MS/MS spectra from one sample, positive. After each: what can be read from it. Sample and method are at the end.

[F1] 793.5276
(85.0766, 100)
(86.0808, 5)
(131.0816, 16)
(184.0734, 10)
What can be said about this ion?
Small ions: 131.0816 C5H11N2O2+, 85.0766 C4H9N2+. Retention time: 353 s.

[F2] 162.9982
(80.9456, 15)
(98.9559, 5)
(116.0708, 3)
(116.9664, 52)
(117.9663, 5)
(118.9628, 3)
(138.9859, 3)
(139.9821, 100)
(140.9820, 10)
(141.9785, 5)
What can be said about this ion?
Likely inorganic or metal-containing ion. (p = 0.80). Retention time: 540 s.

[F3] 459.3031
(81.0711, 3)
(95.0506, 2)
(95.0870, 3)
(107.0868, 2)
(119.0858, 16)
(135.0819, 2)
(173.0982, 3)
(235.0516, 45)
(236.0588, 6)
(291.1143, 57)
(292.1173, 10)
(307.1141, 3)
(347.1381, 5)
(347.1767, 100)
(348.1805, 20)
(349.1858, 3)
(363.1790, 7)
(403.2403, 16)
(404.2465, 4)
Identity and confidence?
Likely formula C28H43O3P ([M+H]+, ion C28H44O3P+). Likely class: Benzene and substituted derivatives. (p = 0.89). Retention time: 366 s.
Peak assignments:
- 119.0858 = C9H11+
- 235.0516 = C12H12O3P+
- 291.1143 = C16H20O3P+ loss of C12H24
- 347.1767 = C20H28O3P+ loss of C8H16
- 403.2403 = C24H36O3P+ loss of C4H8
Chance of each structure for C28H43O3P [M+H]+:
- 49% bis(2,4-ditert-butylphenyl) hydrogen phosphite, CC(C)(C)c1ccc(OP(O)Oc2ccc(C(C)(C)C)cc2C(C)(C)C)c(C(C)(C)C)c1
- 3% bis(3,5-ditert-butylphenyl) hydrogen phosphite, CC(C)(C)c1cc(OP(O)Oc2cc(C(C)(C)C)cc(C(C)(C)C)c2)cc(C(C)(C)C)c1
- 3% bis(3,4-ditert-butylphenyl) hydrogen phosphite, CC(C)(C)c1ccc(OP(O)Oc2ccc(C(C)(C)C)c(C(C)(C)C)c2)cc1C(C)(C)C
- 45% none of these

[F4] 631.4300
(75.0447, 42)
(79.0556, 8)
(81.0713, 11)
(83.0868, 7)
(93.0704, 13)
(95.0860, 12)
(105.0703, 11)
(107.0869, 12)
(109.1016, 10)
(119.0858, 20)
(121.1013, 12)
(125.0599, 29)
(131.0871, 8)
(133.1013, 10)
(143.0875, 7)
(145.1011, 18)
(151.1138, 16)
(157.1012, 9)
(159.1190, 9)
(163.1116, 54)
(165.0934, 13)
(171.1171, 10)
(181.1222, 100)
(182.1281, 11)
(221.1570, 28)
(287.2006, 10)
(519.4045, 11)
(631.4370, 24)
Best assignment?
Small ions: 171.1171 C13H15+, 157.1012 C12H13+, 145.1011 C11H13+, 133.1013 C10H13+, 125.0599 C7H9O2+, 121.1013 C9H13+, 119.0858 C9H11+, 109.1016 C8H13+, 105.0703 C8H9+, 95.0860 C7H11+, 93.0704 C7H9+, 75.0447 C3H7O2+. Retention time: 348 s.

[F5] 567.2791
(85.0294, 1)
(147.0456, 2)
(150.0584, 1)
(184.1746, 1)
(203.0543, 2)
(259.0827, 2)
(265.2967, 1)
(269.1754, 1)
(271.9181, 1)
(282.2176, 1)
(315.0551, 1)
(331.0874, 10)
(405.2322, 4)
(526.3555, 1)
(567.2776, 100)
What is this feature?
Ion formula probably C27H44NaO11+. A better scan would help confirm this. Retention time: 250 s.

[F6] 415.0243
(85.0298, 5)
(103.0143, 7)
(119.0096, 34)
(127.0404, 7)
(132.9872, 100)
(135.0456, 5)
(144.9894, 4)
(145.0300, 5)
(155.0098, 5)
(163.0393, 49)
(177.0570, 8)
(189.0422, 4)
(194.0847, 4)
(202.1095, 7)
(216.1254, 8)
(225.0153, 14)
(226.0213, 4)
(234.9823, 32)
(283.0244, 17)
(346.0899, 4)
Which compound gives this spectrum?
Ranked ion formulas (unconfirmed): C13H16N2NaO8S2+ (score 0.35, explains 83%). Retention time: 101 s.

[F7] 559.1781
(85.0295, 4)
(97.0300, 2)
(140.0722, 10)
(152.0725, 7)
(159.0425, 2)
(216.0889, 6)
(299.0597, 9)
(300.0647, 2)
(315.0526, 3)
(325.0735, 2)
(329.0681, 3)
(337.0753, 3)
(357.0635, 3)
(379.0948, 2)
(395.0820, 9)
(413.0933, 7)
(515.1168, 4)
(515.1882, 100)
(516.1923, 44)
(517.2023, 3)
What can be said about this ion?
Likely formula C26H32O12 ([M+Na]+, ion C26H32NaO12+). (p = 0.73). Retention time: 150 s.
Peak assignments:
- 299.0597 = C7H16NaO11+
- 515.1882 = C25H32NaO10+ loss of CO2

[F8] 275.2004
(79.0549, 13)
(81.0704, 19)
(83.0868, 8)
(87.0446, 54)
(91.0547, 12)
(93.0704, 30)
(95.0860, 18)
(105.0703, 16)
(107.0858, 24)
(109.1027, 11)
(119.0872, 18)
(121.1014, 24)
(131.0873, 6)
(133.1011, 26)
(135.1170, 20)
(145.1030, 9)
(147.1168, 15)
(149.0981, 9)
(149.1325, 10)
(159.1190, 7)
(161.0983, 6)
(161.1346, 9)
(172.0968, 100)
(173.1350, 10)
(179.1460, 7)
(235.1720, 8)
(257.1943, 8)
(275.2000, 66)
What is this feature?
Composition C18H27O2+; not identified further. (p = 1.00). Retention time: 317 s.
Peak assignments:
- 79.0549 = C6H7+ loss of C12H20O2
- 81.0704 = C6H9+ loss of C12H18O2
- 87.0446 = C4H7O2+ loss of C14H20
- 91.0547 = C7H7+ loss of C11H20O2
- 93.0704 = C7H9+ loss of C11H18O2
- 95.0860 = C7H11+ loss of C11H16O2
- 105.0703 = C8H9+ loss of C10H18O2
- 107.0858 = C8H11+ loss of C10H16O2
- 121.1014 = C9H13+ loss of C9H14O2
- 133.1011 = C10H13+ loss of C8H14O2
- 135.1170 = C10H15+ loss of C8H12O2
- 147.1168 = C11H15+ loss of C7H12O2
- 149.1325 = C11H17+ loss of C7H10O2
- 275.2000 = C18H27O2+ precursor

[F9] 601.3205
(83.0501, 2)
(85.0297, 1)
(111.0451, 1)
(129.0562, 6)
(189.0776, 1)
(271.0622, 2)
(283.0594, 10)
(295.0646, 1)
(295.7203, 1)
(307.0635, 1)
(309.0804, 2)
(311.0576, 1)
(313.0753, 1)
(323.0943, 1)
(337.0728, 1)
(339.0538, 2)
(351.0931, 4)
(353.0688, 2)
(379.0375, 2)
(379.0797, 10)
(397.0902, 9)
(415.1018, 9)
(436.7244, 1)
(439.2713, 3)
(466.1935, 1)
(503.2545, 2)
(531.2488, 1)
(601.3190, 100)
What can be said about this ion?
Small ions: 111.0451 C6H7O2+, 83.0501 C5H7O+. Retention time: 207 s.

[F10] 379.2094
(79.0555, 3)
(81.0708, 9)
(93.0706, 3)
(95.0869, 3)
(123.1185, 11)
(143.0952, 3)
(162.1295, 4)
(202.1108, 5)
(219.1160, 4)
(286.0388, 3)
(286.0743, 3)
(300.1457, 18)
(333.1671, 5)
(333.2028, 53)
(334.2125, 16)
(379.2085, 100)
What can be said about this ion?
Ion formula probably C19H32NaO6+. Retention time: 245 s.

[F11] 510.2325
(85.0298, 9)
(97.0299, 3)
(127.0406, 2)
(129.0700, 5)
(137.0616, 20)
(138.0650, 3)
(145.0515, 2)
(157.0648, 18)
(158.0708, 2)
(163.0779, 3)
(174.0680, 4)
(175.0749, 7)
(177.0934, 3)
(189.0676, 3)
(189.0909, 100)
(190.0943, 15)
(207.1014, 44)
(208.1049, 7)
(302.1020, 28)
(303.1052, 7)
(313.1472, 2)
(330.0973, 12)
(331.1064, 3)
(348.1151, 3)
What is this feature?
Ion formula probably C25H36NO10+. Another ion of the same compound would help confirm this. (p = 0.67). Retention time: 161 s.
Peak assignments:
- 129.0700 = C10H9+
- 157.0648 = C11H9O+
- 175.0749 = C11H11O2+
- 189.0909 = C12H13O2+
- 207.1014 = C12H15O3+
- 302.1020 = C16H16NO5+

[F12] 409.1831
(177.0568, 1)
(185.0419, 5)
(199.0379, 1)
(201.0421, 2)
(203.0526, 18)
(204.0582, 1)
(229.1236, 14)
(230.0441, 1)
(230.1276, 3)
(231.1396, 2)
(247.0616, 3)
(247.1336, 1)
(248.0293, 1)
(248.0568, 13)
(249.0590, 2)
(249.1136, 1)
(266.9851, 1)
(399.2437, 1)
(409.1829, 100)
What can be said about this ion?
Likely formula C19H30O8 ([M+Na]+, ion C19H30NaO8+). Retention time: 123 s.

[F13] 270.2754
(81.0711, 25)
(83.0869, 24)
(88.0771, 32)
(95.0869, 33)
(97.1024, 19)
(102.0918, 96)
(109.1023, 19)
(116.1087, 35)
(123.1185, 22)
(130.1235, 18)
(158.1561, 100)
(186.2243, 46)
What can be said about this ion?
Not annotated. Retention time: 345 s.

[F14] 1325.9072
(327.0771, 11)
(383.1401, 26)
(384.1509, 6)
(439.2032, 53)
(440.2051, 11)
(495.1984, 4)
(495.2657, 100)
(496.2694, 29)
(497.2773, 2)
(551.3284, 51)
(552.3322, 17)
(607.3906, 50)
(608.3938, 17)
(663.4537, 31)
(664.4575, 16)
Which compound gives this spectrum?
Ion formula probably C84H127O8P2+. Another ion of the same compound would help confirm this. Retention time: 362 s.

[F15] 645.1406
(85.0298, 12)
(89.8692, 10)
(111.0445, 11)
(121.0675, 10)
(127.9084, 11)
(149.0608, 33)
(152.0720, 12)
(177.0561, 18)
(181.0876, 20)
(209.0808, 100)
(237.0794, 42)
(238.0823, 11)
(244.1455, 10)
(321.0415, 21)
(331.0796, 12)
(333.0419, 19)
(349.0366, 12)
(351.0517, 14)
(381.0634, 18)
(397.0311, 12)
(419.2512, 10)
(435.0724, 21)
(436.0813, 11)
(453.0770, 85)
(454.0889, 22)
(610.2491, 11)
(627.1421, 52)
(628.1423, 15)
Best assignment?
Ion formula probably C28H30NaO16+. A better scan would help confirm this. Retention time: 186 s.

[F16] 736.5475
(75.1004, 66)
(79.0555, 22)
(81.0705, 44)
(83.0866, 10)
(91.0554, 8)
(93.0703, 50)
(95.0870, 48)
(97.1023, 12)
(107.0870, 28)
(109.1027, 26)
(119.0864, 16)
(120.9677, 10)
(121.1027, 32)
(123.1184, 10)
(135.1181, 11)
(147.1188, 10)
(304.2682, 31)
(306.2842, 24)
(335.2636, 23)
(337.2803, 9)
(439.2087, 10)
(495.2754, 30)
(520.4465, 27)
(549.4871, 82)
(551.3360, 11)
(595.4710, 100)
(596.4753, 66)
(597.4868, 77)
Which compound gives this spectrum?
Ion formula probably C39H79NO9P+. Another ion of the same compound would help confirm this. (p = 0.53). Retention time: 357 s.
Peak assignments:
- 81.0705 = C6H9+
- 83.0866 = C6H11+
- 91.0554 = C7H7+
- 93.0703 = C7H9+
- 97.1023 = C7H13+
- 119.0864 = C9H11+
- 135.1181 = C10H15+
- 439.2087 = C19H36O9P+
- 495.2754 = C23H44O9P+
- 549.4871 = C35H65O4+ loss of C4H14NO5P
- 551.3360 = C27H52O9P+ loss of C12H27N
- 595.4710 = C32H68O7P+ loss of C7H11NO2
- 597.4868 = C32H70O7P+ loss of C7H9NO2

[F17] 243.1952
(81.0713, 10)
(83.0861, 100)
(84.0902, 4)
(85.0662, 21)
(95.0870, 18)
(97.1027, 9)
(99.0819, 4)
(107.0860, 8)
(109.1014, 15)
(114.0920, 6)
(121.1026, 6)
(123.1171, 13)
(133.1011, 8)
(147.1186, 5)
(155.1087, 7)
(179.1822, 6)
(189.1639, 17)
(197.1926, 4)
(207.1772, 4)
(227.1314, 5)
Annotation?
Neutral losses: 3 H2O to 189.1639. Ranked ion formulas (unconfirmed): C14H27O3+ (score 0.86, explains 42%). If right, neutral C14H26O3, [M+H]+. If C14H27O3+: main product ions: 189.1639 C14H21+, 133.1011 C10H13+, 123.1171 C9H15+, 109.1014 C8H13+, 107.0860 C8H11+, 83.0861 C6H11+. Retention time: 297 s.

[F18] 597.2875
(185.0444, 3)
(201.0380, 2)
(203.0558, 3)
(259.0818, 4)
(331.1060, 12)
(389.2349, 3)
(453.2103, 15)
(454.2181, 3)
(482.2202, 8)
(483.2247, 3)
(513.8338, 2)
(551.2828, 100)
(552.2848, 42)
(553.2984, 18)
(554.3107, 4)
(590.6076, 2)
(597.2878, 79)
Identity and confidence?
Neutral losses: CO2 to 553.2984, CH2O2 to 551.2828. Retention time: 266 s.

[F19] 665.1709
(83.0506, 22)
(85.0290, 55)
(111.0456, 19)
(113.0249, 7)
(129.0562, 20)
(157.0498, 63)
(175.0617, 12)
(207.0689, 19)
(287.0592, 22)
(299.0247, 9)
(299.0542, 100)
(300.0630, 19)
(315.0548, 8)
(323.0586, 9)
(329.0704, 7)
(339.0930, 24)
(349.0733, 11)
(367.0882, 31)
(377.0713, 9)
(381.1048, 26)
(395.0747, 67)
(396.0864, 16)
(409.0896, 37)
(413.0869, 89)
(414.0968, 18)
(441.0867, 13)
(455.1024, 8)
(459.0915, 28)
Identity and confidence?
Likely formula C30H32O17 ([M+H]+, ion C30H33O17+). (p = 0.92). Retention time: 212 s.
Peak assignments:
- 85.0290 = C4H5O2+
- 157.0498 = C7H9O4+
- 299.0247 = C8H11O12+
- 300.0630 = C16H12O6+•
- 339.0930 = C12H19O11+
- 349.0733 = C20H13O6+
- 367.0882 = C13H19O12+
- 377.0713 = C14H17O12+
- 381.1048 = C14H21O12+
- 396.0864 = C21H16O8+•
- 413.0869 = C21H17O9+
- 414.0968 = C21H18O9+•
- 441.0867 = C15H21O15+
- 455.1024 = C16H23O15+
- 459.0915 = C22H19O11+

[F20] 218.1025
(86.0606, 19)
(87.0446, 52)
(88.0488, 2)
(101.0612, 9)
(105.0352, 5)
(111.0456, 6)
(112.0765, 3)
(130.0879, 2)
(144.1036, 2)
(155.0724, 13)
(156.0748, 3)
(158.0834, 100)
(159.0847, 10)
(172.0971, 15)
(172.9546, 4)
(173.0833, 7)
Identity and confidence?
Ion formula probably C9H16NO5+. This spectrum alone may not be enough to confirm it. Some main peaks are unassigned, so the spectrum may be mixed. Retention time: 248 s.

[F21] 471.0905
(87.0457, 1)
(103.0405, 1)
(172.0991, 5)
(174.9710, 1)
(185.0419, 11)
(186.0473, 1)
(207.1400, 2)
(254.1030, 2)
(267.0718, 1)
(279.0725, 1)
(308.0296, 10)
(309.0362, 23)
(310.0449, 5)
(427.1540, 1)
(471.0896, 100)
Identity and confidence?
Composition C21H20NaO11+; not identified further. A better scan would help confirm this. Retention time: 164 s.

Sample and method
Organism: Zea mays
Instrument: Q-Exactive
Health: healthy
Method: Q-Exactive LC-MS/MS
Dataset: 3D-Maize I
MassIVE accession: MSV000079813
